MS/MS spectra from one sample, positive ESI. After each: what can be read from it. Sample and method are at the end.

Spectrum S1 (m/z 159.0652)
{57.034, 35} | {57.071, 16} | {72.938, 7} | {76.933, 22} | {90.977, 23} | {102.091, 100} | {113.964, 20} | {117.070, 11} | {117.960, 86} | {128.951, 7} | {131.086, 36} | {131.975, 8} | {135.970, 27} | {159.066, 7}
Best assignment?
Ion formula probably C7H11O4+. The call may need more than this one scan. Elutes at 286 s.

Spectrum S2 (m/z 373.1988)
{81.070, 5} (C6H9+) | {95.085, 4} (C7H11+) | {107.086, 5} (C8H11+) | {121.101, 5} (C9H13+) | {133.101, 4} (C10H13+) | {147.117, 5} (C11H15+) | {159.117, 12} (C12H15+) | {161.132, 4} (C12H17+) | {177.128, 4} (C12H17O+) | {186.132, 11} | {333.151, 5} | {355.190, 5} (C20H28NaO4+) | {355.263, 37} | {373.197, 100} (precursor)
Which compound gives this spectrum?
Ion C20H30NaO5+, likely [M+Na]+ of C20H30O5; structure open. Elutes at 288 s.

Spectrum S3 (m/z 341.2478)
{81.070, 17} (C6H9+) | {95.086, 23} (C7H11+) | {105.070, 20} (C8H9+) | {109.101, 9} (C8H13+) | {121.101, 10} (C9H13+) | {131.086, 19} (C10H11+) | {133.101, 20} (C10H13+) | {145.101, 28} (C11H13+) | {147.117, 27} (C11H15+) | {159.117, 23} (C12H15+) | {199.149, 9} (C15H19+) | {322.239, 10} | {323.237, 23} (C23H31O+) | {341.248, 100} (precursor)
Annotation?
The ion is C23H33O2+. This scan alone may not settle the call. Elutes at 289 s.

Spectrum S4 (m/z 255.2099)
{57.070, 6} (C4H9+) | {95.086, 6} (C7H11+) | {109.101, 21} (C8H13+) | {139.076, 8} | {147.117, 16} (C11H15+) | {151.148, 6} (C11H19+) | {159.116, 13} (C12H15+) | {171.117, 7} (C13H15+) | {173.132, 6} (C13H17+) | {185.132, 8} (C14H17+) | {195.138, 58} | {199.148, 8} (C15H19+) | {232.928, 7} | {255.211, 100} (precursor)
Which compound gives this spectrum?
The ion is C19H27+. Elutes at 292 s.

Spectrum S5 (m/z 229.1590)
{91.055, 6} (C7H7+) | {95.086, 10} (C7H11+) | {109.101, 6} (C8H13+) | {121.101, 6} (C9H13+) | {130.137, 8} | {145.101, 8} (C11H13+) | {147.080, 8} (C10H11O+) | {147.116, 6} (C11H15+) | {159.081, 7} (C11H11O+) | {159.117, 12} (C12H15+) | {171.117, 100} (C13H15+) | {211.146, 7} | {213.079, 6} | {229.159, 53} (precursor)
Identity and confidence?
The ion is C16H21O+. This scan alone may not settle the call. Elutes at 292 s.

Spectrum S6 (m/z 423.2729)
{81.070, 15} (C6H9+) | {93.070, 24} (C7H9+) | {95.086, 29} (C7H11+) | {107.086, 16} (C8H11+) | {121.101, 14} (C9H13+) | {130.065, 34} | {133.101, 13} (C10H13+) | {135.116, 13} (C10H15+) | {145.101, 14} (C11H13+) | {323.236, 13} (C23H31O+) | {341.248, 23} (C23H33O2+) | {351.231, 20} (C24H31O2+) | {405.263, 100} (C24H37O5+) | {406.265, 15}
What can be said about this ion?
Ion C24H39O6+, likely [M+H]+ of C24H38O6; structure open. This scan alone may not settle the call. Elutes at 292 s.

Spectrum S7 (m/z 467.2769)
{53.992, 2} | {85.065, 6} (C5H9O+) | {93.070, 2} (C7H9+) | {101.023, 4} (C4H5O3+) | {119.086, 2} (C9H11+) | {313.219, 3} | {331.227, 19} (C21H31O3+) | {332.231, 4} | {339.020, 2} | {360.434, 2} | {424.090, 2} | {435.086, 3} | {436.506, 3} | {467.275, 100} (precursor)
Which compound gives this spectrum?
Ion formula probably C27H40NaO5+. Elutes at 294 s.

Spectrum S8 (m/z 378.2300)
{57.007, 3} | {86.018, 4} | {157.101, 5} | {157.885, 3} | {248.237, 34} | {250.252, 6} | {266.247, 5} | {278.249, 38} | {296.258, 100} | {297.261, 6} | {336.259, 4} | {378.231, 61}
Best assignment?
Fragments with one fitting formula: 157.101 C12H13+. Ranked ion formulas (unconfirmed): C18H36NO5S+ (score 0.36, explains 79%). Elutes at 295 s.

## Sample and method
Organism: Rattus norvegicus
Mass spectrometer: Q Exactive
Preparation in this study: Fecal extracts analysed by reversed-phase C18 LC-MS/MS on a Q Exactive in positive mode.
Sample metadata: treatment: control diet; setting: chronic disruption of rhythms; material: feces
Data set: ONR Primary - Rat - fecal
Keywords: ONR, Stool, metabolomics, sleep, GNPS
Accession: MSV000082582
